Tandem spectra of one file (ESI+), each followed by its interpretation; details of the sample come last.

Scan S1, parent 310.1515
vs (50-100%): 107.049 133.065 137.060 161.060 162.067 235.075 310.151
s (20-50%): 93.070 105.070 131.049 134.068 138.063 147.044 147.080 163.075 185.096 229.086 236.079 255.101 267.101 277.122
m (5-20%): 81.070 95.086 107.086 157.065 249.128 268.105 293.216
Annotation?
Best ion formula, uncertain: C20H21O3+. What was isolated is the M+1 isotope of that ion. (p = 0.88). RT = 4.6 min

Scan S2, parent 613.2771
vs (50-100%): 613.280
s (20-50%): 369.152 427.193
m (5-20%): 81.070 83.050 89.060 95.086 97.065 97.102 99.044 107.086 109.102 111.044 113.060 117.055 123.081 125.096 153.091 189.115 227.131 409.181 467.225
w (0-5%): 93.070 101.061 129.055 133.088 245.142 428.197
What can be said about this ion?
Fragments with one fitting formula: 129.055 C6H9O3+, 125.096 C8H13O+, 123.081 C8H11O+, 117.055 C5H9O3+, 113.060 C6H9O2+, 111.044 C6H7O2+, 109.102 C8H13+, 107.086 C8H11+, 99.044 C5H7O2+, 97.102 C7H13+, 97.065 C6H9O+, 95.086 C7H11+, 93.070 C7H9+, 89.060 C4H9O2+, 83.050 C5H7O+, 81.070 C6H9+. RT = 4.5 min

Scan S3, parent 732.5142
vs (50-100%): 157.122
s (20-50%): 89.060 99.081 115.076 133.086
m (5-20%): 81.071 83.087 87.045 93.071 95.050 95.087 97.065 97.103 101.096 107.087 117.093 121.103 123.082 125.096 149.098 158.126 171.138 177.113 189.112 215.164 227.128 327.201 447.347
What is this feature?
Fragments with one fitting formula: 171.138 C10H19O2+, 157.122 C9H17O2+, 133.086 C6H13O3+, 125.096 C8H13O+, 115.076 C6H11O2+, 101.096 C6H13O+, 99.081 C6H11O+, 97.065 C6H9O+, 95.050 C6H7O+, 89.060 C4H9O2+. RT = 4.6 min

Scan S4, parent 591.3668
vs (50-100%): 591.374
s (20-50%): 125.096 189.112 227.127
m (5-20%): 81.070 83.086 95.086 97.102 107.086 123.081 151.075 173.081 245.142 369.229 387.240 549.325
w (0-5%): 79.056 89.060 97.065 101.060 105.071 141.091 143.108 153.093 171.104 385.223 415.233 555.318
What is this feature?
Fragments with one fitting formula: 173.081 C8H13O4+, 141.091 C8H13O2+, 125.096 C8H13O+, 123.081 C8H11O+, 107.086 C8H11+, 101.060 C5H9O2+, 97.102 C7H13+, 97.065 C6H9O+, 95.086 C7H11+, 89.060 C4H9O2+, 83.086 C6H11+, 81.070 C6H9+. RT = 4.3 min

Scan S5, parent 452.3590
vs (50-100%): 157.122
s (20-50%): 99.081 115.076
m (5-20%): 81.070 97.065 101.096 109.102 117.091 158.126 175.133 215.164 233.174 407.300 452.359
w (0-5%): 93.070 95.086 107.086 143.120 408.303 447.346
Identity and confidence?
Best ion formula, uncertain: C23H50NO7+. (p = 0.59). RT = 4.6 min.
Annotated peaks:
  81.070 = C6H9+
  93.070 = C7H9+
  95.086 = C7H11+
  97.065 = C6H9O+
  99.081 = C6H11O+
  101.096 = C6H13O+
  107.086 = C8H11+
  109.102 = C8H13+
  115.076 = C6H11O2+
  117.091 = C6H13O2+
  157.122 = C9H17O2+
  175.133 = C9H19O3+
  215.164 = C12H23O3+
  233.174 = C12H25O4+
  407.300 = C21H43O7+ (C2H7N lost)
  452.359 = C23H50NO7+ precursor

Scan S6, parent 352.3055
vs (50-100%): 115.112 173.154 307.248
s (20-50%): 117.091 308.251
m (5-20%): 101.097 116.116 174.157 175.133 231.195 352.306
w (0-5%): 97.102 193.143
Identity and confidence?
Likely formula C18H38O5 ([M+NH4]+, ion C18H42NO5+). (p = 0.86). RT = 4.5 min.
Annotated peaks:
  97.102 = C7H13+
  101.097 = C6H13O+
  115.112 = C7H15O+
  117.091 = C6H13O2+
  173.154 = C10H21O2+
  175.133 = C9H19O3+
  193.143 = C9H21O4+
  307.248 = C16H35O5+ (C2H7N lost)
  352.306 = C18H42NO5+ precursor
Ranked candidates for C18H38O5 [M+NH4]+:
  14% 1-[2-[2-[2-(2-ethoxypropoxy)propoxy]propoxy]propoxy]butane, CCCCOCC(C)OCC(C)OCC(C)OCC(C)OCC
  86% not listed

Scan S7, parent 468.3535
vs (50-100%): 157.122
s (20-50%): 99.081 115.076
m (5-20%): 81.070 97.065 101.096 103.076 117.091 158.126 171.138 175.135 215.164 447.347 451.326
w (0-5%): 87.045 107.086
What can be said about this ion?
Formula candidates: C23H50NO8+ 0.78. Top candidate: [M+NH4]+ of C23H46O8. If C23H50NO8+: main product ions: 451.326 C23H47O8+, 215.164 C12H23O3+, 171.138 C10H19O2+, 157.122 C9H17O2+, 117.091 C6H13O2+, 115.076 C6H11O2+, 107.086 C8H11+, 103.076 C5H11O2+, 101.096 C6H13O+, 99.081 C6H11O+, 97.065 C6H9O+, 87.045 C4H7O2+, 81.070 C6H9+. RT = 4.6 min

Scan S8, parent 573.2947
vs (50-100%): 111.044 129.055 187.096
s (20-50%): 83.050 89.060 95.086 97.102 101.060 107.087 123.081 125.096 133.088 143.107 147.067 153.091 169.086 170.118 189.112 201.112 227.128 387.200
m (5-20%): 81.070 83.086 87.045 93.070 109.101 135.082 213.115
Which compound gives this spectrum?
Fragments with one fitting formula: 170.118 C9H16NO2+, 153.091 C9H13O2+, 147.067 C7H7N4+, 143.107 C8H15O2+, 129.055 C6H9O3+, 125.096 C8H13O+, 123.081 C8H11O+, 111.044 C6H7O2+, 109.101 C8H13+, 101.060 C5H9O2+, 97.102 C7H13+, 95.086 C7H11+, 93.070 C7H9+, 89.060 C4H9O2+, 87.045 C4H7O2+, 83.086 C6H11+, 83.050 C5H7O+, 81.070 C6H9+. RT = 4.5 min

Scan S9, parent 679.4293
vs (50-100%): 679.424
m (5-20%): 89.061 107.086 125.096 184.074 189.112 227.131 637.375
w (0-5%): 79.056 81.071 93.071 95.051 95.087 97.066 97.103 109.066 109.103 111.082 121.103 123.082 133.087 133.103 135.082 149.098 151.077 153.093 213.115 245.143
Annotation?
Fragments with one fitting formula: 125.096 C8H13O+, 107.086 C8H11+. RT = 4.4 min

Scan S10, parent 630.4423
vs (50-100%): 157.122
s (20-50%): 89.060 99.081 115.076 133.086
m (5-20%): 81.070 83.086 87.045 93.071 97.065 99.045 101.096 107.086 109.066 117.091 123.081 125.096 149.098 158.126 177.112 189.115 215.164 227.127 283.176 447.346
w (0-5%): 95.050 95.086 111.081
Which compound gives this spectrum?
Fragments with one fitting formula: 157.122 C9H17O2+, 133.086 C6H13O3+, 125.096 C8H13O+, 123.081 C8H11O+, 117.091 C6H13O2+, 115.076 C6H11O2+, 107.086 C8H11+, 101.096 C6H13O+, 99.081 C6H11O+, 99.045 C5H7O2+, 97.065 C6H9O+, 89.060 C4H9O2+, 87.045 C4H7O2+, 81.070 C6H9+. Formula candidates: C30H64NO12+ 0.46. RT = 4.3 min

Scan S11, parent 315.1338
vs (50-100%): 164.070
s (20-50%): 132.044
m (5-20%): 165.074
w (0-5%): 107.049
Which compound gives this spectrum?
[M+H]+ of C17H18N2O4, probably COC(=O)Nc1ccc(Cc2ccc(NC(=O)OC)cc2)cc1. (p = 0.74). RT = 4.4 min.
Annotated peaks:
  107.049 = C7H7O+
  132.044 = C8H6NO+
  164.070 = C9H10NO2+ (piece *Cc1ccc(NC(=O)OC)cc1)
Ranked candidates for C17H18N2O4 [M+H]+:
  74% COC(=O)Nc1ccc(Cc2ccc(NC(=O)OC)cc2)cc1
  26% not listed

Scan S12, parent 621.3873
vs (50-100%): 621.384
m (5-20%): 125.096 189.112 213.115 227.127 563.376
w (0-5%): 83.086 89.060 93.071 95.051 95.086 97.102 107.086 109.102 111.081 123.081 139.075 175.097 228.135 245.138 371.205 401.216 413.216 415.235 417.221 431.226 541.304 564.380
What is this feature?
Fragments with one fitting formula: 125.096 C8H13O+, 123.081 C8H11O+, 111.081 C7H11O+, 109.102 C8H13+, 107.086 C8H11+, 97.102 C7H13+, 95.086 C7H11+, 93.071 C7H9+, 89.060 C4H9O2+, 83.086 C6H11+. RT = 4.4 min

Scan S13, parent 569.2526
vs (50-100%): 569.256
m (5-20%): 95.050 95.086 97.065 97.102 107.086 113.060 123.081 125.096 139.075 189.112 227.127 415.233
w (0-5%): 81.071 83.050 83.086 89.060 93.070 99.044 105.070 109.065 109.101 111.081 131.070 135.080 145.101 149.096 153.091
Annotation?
Formula candidates: C35H37O7+ 0.68. Top candidate: [M+H]+ of C35H36O7. If C35H37O7+: peaks explained: 227.127 C12H19O4+, 189.112 C9H17O4+, 153.091 C9H13O2+, 149.096 C10H13O+, 145.101 C11H13+, 139.075 C8H11O2+, 135.080 C9H11O+, 131.070 C6H11O3+, 125.096 C8H13O+, 123.081 C8H11O+, 113.060 C6H9O2+, 111.081 C7H11O+, 109.101 C8H13+, 109.065 C7H9O+, 107.086 C8H11+, 105.070 C8H9+, 99.044 C5H7O2+, 97.102 C7H13+, 97.065 C6H9O+, 95.086 C7H11+, 95.050 C6H7O+, 93.070 C7H9+, 83.086 C6H11+, 83.050 C5H7O+, 81.071 C6H9+. RT = 4.4 min

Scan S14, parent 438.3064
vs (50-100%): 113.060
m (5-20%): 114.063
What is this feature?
Likely formula C21H40O8 ([M+NH4]+, ion C21H44NO8+). (p = 0.85). RT = 4.4 min.
Annotated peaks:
  113.060 = C6H9O2+

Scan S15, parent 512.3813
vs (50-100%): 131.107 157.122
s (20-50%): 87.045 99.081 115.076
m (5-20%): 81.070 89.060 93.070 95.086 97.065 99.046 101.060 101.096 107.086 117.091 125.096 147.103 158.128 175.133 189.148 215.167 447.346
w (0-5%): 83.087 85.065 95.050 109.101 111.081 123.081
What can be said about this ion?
Fragments with one fitting formula: 157.122 C9H17O2+, 131.107 C7H15O2+, 125.096 C8H13O+, 117.091 C6H13O2+, 115.076 C6H11O2+, 107.086 C8H11+, 101.096 C6H13O+, 101.060 C5H9O2+, 99.081 C6H11O+, 97.065 C6H9O+, 95.086 C7H11+, 93.070 C7H9+, 89.060 C4H9O2+, 87.045 C4H7O2+, 81.070 C6H9+. RT = 4.5 min

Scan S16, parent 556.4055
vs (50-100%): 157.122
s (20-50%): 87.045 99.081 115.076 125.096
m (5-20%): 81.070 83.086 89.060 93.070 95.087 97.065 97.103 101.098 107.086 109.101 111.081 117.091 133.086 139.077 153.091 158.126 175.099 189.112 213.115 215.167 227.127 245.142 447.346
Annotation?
Formula candidates: C27H58NO10+ 0.53. Top candidate: [M+NH4]+ of C27H54O10. If C27H58NO10+: assigned ions: 227.127 C12H19O4+, 189.112 C9H17O4+, 157.122 C9H17O2+, 153.091 C9H13O2+, 133.086 C6H13O3+, 125.096 C8H13O+, 117.091 C6H13O2+, 115.076 C6H11O2+, 111.081 C7H11O+, 109.101 C8H13+, 107.086 C8H11+, 99.081 C6H11O+, 97.065 C6H9O+, 93.070 C7H9+, 89.060 C4H9O2+, 87.045 C4H7O2+, 83.086 C6H11+, 81.070 C6H9+. RT = 4.6 min

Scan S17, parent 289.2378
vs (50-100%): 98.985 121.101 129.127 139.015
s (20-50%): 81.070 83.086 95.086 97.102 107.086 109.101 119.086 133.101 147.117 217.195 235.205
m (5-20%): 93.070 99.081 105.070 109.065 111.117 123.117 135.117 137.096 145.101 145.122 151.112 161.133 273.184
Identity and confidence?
Best ion formula, uncertain: C16H33O4+. (p = 0.84). RT = 4.6 min.
Annotated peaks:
  81.070 = C6H9+
  83.086 = C6H11+
  93.070 = C7H9+
  95.086 = C7H11+
  97.102 = C7H13+
  99.081 = C6H11O+
  105.070 = C8H9+
  107.086 = C8H11+
  109.065 = C7H9O+
  109.101 = C8H13+
  111.117 = C8H15+
  119.086 = C9H11+
  121.101 = C9H13+
  123.117 = C9H15+
  129.127 = C8H17O+
  133.101 = C10H13+
  135.117 = C10H15+
  137.096 = C9H13O+
  145.101 = C11H13+
  145.122 = C8H17O2+
  147.117 = C11H15+
  151.112 = C10H15O+
  217.195 = C16H25+ (H8O4 lost)
  235.205 = C16H27O+ (3 H2O lost)

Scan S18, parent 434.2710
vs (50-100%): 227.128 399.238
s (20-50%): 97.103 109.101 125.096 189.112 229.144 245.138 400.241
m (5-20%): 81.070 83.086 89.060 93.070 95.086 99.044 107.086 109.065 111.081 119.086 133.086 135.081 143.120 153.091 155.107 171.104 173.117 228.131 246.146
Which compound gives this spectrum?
Fragments with one fitting formula: 173.117 C9H17O3+, 155.107 C9H15O2+, 135.081 C9H11O+, 133.086 C6H13O3+, 125.096 C8H13O+, 119.086 C9H11+, 111.081 C7H11O+, 109.101 C8H13+, 109.065 C7H9O+, 107.086 C8H11+, 99.044 C5H7O2+, 95.086 C7H11+, 93.070 C7H9+, 89.060 C4H9O2+, 83.086 C6H11+, 81.070 C6H9+. RT = 4.4 min

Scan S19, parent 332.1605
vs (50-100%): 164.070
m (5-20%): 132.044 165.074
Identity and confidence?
[M+NH4]+ of C17H18N2O4, probably COC(=O)Nc1ccc(Cc2ccc(NC(=O)OC)cc2)cc1. Class: Benzene and substituted derivatives. (p = 0.80). RT = 4.4 min.
Annotated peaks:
  132.044 = C8H6NO+
  164.070 = C9H10NO2+ (piece *Cc1ccc(NC(=O)OC)cc1)
Ranked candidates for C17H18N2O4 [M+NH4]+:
  80% COC(=O)Nc1ccc(Cc2ccc(NC(=O)OC)cc2)cc1
  20% not listed

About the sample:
Species named by the depositors: Bike
Instrument: Q Exactive
Preparation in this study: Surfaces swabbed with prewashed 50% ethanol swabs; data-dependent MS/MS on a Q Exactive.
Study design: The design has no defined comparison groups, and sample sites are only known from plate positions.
Setting: bike and helmet surfaces
Extract: 50% ethanol swab
Material: swab of bike, helmet or lock surface
Project: Wide MS Course Human Habitat Group 1
